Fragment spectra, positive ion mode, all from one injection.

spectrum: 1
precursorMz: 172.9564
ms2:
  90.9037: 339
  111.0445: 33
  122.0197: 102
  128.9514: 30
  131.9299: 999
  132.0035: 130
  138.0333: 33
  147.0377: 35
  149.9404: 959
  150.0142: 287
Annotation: Likely inorganic or metal-containing ion. Confidence 0.80. Eluted at 295 s.

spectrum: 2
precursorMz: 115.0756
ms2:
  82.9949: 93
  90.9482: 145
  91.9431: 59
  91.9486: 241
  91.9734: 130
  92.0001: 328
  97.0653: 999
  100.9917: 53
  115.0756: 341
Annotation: Tentative composition C6H11O2+. This spectrum alone may not be enough to confirm it. Confidence 0.74. Eluted at 295 s.
Candidates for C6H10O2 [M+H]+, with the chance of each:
- 2-Hexenoic acid, CCCC=CC(=O)O, p=0.08
- Hexane-2,5-dione, CC(=O)CCC(C)=O, p=0.04
- something else, p=0.88
Fragment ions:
- 97.0653: C6H9O+ (H2O lost)
- 115.0756: C6H11O2+ (precursor)

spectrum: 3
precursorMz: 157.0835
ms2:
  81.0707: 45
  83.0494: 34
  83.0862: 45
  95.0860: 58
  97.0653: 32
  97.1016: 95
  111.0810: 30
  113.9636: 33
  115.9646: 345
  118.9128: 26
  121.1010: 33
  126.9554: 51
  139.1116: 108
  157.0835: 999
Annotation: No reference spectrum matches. Formula: undetermined. By mass alone: 83.0494 C5H7O+. Eluted at 295 s.

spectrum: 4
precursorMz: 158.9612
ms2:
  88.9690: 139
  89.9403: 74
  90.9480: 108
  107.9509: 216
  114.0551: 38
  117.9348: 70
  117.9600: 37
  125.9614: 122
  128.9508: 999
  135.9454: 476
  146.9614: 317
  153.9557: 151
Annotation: Likely inorganic or metal-containing ion. Confidence 0.80. Eluted at 295 s.

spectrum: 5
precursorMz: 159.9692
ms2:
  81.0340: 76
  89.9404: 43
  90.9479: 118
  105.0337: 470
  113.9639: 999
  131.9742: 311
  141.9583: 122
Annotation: Likely inorganic or metal-containing ion. Confidence 0.80. Eluted at 296 s.

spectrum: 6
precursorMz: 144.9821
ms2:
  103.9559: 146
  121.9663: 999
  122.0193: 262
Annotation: Likely inorganic or metal-containing ion. Confidence 0.80. Eluted at 298 s.

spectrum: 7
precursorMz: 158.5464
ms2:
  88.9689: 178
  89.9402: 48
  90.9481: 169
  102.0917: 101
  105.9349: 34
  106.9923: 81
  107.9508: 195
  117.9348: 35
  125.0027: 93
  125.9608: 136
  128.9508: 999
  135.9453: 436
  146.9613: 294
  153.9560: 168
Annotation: Likely inorganic or metal-containing ion. Confidence 0.80. Eluted at 298 s.

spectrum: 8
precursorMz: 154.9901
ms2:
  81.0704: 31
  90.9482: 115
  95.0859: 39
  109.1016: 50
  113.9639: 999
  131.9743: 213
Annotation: Likely iron adduct ion: FeC4H7N2O+. Confidence 0.92. Eluted at 298 s.

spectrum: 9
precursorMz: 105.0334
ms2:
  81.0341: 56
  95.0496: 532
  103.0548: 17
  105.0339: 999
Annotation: Tentative composition C7H5O+. Possibly formed in the source. Eluted at 298 s.

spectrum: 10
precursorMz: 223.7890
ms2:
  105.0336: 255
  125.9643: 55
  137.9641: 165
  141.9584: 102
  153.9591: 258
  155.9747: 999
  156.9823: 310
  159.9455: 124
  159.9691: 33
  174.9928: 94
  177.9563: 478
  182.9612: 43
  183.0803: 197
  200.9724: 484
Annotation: Likely inorganic or metal-containing ion. Confidence 0.65. Eluted at 299 s.

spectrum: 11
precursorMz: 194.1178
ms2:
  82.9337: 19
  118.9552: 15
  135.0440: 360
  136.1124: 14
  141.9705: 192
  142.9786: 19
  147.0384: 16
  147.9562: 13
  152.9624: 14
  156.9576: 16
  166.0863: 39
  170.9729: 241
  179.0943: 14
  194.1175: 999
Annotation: Tentative composition C11H16NO2+. This scan alone may not settle the call. Eluted at 299 s.

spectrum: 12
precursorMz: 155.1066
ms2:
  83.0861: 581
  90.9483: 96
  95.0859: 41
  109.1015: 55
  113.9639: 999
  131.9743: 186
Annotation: Composition C9H15O2+; not identified further. Much of the strong signal is not assigned to this ion. Eluted at 303 s.

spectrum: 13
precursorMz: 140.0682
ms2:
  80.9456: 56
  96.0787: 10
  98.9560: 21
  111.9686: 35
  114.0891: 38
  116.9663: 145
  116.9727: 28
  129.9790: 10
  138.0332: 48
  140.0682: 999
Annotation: Likely inorganic or metal-containing ion. Confidence 0.80. Eluted at 304 s.

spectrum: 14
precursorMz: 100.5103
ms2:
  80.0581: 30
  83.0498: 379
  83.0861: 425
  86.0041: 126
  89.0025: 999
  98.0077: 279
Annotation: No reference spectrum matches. Formula: undetermined. Eluted at 305 s.

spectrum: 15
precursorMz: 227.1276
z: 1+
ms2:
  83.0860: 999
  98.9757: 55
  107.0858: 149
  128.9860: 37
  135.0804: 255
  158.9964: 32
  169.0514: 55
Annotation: Tentative composition C12H19O4+. Another ion of the same compound would help confirm this. Confidence 0.66. Eluted at 308 s.
Fragment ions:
- 83.0860: C6H11+
- 107.0858: C8H11+
- 135.0804: C9H11O+ (C3H8O3 lost)

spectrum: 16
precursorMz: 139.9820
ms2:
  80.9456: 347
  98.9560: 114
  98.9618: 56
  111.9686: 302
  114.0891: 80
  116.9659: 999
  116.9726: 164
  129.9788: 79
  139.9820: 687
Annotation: Likely inorganic or metal-containing ion. Confidence 0.80. Eluted at 311 s.

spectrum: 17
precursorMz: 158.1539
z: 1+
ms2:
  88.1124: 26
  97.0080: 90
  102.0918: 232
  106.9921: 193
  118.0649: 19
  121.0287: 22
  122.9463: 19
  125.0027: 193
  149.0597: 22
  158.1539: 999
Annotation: Likely formula C9H19NO ([M+H]+, ion C9H20NO+). Eluted at 315 s.

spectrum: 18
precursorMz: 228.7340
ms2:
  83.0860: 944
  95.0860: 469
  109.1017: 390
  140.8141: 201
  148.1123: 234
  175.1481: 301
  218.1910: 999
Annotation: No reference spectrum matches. Formula: undetermined. Eluted at 315 s.

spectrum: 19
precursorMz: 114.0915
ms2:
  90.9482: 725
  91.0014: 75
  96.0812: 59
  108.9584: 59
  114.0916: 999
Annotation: Composition C6H12NO+; not identified further. Eluted at 317 s.

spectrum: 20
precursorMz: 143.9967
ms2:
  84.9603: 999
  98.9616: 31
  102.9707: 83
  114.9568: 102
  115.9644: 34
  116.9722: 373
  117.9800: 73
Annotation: Likely inorganic or metal-containing ion. Confidence 0.80. Eluted at 317 s.

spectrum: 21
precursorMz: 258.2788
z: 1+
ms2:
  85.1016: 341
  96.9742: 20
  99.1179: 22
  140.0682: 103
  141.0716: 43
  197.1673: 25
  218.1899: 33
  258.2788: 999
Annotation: Tentative composition C16H36NO+. Confidence 0.86. Eluted at 318 s.
Fragment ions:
- 85.1016: C6H13+
- 99.1179: C7H15+
- 258.2788: C16H36NO+ (precursor)

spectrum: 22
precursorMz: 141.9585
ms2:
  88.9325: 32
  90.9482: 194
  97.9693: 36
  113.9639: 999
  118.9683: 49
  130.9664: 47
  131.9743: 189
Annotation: Likely inorganic or metal-containing ion. Confidence 0.80. Eluted at 319 s.

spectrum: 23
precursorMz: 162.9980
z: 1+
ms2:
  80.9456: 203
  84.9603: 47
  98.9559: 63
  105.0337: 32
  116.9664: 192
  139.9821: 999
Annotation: Likely inorganic or metal-containing ion. Confidence 0.80. Eluted at 320 s.

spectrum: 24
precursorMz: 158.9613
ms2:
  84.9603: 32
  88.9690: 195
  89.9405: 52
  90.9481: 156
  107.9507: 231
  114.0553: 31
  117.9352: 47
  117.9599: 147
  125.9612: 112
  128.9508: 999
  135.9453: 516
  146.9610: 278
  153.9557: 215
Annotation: Likely inorganic or metal-containing ion. Confidence 0.80. Eluted at 320 s.

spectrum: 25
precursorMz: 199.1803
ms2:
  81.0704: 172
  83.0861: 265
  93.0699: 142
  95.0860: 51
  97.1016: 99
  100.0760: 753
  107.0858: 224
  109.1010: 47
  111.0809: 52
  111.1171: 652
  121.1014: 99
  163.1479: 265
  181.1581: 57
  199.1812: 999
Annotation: Tentative composition C11H23N2O+. Another ion of the same compound would help confirm this. Confidence 0.70. Eluted at 328 s.
Fragment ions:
- 81.0704: C6H9+
- 83.0861: C6H11+
- 93.0699: C7H9+
- 95.0860: C7H11+
- 97.1016: C7H13+
- 100.0760: C5H10NO+ (C6H13N lost)
- 107.0858: C8H11+ (C3H12N2O lost)
- 109.1010: C8H13+ (C3H10N2O lost)
- 111.0809: C7H11O+ (C4H12N2 lost)
- 111.1171: C8H15+ (C3H8N2O lost)
- 121.1014: C9H13+ (C2H10N2O lost)
- 199.1812: C11H23N2O+ (precursor)

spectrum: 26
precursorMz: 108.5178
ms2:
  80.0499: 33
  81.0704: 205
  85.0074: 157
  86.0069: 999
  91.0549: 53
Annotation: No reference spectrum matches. Formula: undetermined. Eluted at 328 s.

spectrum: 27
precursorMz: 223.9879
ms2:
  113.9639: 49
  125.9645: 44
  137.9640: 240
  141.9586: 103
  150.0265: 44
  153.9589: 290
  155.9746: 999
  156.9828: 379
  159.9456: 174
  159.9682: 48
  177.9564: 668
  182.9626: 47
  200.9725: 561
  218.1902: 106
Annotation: Likely inorganic or metal-containing ion. Confidence 0.80. Eluted at 328 s.

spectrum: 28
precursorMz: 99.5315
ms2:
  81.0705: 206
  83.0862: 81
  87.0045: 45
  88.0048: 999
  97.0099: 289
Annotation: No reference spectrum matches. Formula: undetermined. Eluted at 330 s.

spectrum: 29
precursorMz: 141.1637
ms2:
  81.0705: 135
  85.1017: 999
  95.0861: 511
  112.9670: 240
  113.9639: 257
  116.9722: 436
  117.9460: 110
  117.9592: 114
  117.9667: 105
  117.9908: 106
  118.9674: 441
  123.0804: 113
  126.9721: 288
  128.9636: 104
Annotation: Composition C10H21+; not identified further. Eluted at 332 s.

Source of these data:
Species: Streptomyces albus
Acquired on: Q Exactive
Preparation in this study: Grown on ISP2 agar for 6 days; extracted with butanol or methanol; analysed on a Q Exactive.
Time: 6 days
Strain: ATCC 21838
Medium: ISP2 agar
Title: Streptomyces albus ATCC 21838
Repository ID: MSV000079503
